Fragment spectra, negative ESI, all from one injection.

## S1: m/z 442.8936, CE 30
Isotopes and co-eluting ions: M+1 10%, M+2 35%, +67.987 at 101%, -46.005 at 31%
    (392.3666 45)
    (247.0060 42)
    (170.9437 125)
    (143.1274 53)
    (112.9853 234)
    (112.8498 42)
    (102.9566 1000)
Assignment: Likely inorganic or metal-containing ion. Observed at 270 s.

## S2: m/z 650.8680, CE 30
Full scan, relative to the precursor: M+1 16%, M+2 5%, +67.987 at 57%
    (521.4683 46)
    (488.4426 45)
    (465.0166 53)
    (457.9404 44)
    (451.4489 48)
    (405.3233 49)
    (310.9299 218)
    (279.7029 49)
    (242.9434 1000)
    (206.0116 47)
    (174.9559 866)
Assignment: Likely inorganic or metal-containing ion. A better scan would help confirm this. Observed at 270 s.

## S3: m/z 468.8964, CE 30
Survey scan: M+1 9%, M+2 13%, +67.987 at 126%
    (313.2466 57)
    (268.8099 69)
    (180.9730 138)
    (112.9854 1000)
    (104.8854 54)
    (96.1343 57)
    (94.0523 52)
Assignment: Likely inorganic or metal-containing ion. Observed at 271 s.

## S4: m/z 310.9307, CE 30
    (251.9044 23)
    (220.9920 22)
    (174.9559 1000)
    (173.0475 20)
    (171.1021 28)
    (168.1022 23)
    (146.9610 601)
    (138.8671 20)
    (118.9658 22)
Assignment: Likely inorganic or metal-containing ion. The spectrum may be mixed. Observed at 272 s.

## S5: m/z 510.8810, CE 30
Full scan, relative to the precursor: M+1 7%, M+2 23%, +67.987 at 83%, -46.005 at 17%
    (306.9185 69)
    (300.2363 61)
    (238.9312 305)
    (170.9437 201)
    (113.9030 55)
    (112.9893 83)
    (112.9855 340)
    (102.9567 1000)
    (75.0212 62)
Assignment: Likely inorganic or metal-containing ion. Observed at 272 s.

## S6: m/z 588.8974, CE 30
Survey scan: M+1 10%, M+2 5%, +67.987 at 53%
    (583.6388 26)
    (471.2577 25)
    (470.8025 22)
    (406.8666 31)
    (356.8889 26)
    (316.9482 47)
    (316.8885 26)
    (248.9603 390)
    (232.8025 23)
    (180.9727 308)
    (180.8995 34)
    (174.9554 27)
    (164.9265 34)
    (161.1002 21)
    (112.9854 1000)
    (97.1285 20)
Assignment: Likely inorganic or metal-containing ion. Observed at 273 s.

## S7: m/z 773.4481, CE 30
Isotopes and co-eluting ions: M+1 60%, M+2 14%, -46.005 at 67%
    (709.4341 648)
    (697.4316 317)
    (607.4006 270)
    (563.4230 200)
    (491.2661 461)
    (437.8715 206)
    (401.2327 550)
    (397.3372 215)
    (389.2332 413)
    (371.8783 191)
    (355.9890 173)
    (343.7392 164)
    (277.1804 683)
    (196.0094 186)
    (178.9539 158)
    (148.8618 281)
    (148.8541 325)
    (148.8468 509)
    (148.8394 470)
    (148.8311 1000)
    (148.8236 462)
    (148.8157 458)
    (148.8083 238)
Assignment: Best ion formula, uncertain: C43H65O12-. Much of the strong signal is not assigned to this ion. Observed at 274 s.

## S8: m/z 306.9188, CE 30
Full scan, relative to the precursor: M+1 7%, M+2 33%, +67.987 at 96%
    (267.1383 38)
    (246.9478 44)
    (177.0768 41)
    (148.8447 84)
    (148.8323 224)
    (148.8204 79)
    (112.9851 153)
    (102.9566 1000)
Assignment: Likely inorganic or metal-containing ion. Observed at 276 s.

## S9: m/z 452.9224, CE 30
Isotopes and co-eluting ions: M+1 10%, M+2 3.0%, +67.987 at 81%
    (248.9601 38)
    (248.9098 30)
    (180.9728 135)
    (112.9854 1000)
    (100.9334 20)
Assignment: Likely inorganic or metal-containing ion. Observed at 276 s.

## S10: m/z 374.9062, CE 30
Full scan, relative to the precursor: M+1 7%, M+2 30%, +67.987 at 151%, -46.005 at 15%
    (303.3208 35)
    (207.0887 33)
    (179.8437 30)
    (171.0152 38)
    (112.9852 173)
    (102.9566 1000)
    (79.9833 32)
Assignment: Likely inorganic or metal-containing ion. Observed at 277 s.

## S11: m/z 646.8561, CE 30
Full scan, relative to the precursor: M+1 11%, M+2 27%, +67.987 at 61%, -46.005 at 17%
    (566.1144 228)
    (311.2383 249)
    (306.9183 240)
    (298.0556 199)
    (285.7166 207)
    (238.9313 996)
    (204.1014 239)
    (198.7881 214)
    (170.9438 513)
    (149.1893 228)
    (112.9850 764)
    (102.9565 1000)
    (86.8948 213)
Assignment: Likely inorganic or metal-containing ion. Observed at 277 s.

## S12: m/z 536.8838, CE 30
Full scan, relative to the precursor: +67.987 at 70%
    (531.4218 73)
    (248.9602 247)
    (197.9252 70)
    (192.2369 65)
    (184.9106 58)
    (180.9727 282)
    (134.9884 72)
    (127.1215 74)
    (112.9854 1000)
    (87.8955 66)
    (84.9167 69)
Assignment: Likely inorganic or metal-containing ion. Observed at 277 s.

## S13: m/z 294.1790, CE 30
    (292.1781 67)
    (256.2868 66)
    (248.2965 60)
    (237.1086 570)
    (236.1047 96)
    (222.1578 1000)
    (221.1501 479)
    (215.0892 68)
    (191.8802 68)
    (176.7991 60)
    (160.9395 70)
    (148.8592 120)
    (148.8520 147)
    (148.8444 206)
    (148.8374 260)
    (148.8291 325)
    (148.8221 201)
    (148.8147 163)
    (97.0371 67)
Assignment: Composition C17H25O4-; not identified further. The selected precursor is its M+1 isotope peak. Observed at 277 s.

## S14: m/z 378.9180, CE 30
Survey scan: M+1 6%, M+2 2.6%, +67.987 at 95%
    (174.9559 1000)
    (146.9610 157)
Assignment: Likely inorganic or metal-containing ion. A better scan would help confirm this. Observed at 278 s.

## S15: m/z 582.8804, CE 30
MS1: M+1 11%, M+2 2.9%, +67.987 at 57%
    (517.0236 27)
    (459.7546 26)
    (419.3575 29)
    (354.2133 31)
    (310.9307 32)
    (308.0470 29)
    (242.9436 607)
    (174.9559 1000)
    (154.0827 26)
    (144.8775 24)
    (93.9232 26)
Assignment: Likely inorganic or metal-containing ion. Observed at 278 s.

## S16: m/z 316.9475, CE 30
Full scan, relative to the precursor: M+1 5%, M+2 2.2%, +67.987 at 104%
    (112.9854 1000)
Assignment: Likely inorganic or metal-containing ion. A better scan would help confirm this. Observed at 279 s.

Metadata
Organism: Helicoverpa armigera
Instrument: Thermo Fusion Tribrid Orbitrap
Sample: treatment: artificial diet with rCanPI-7 protease inhibitor; medium: artificial diet; material: whole larvae; time: early response (0.5-6 h); method: negative mode; sample source: Early
Title: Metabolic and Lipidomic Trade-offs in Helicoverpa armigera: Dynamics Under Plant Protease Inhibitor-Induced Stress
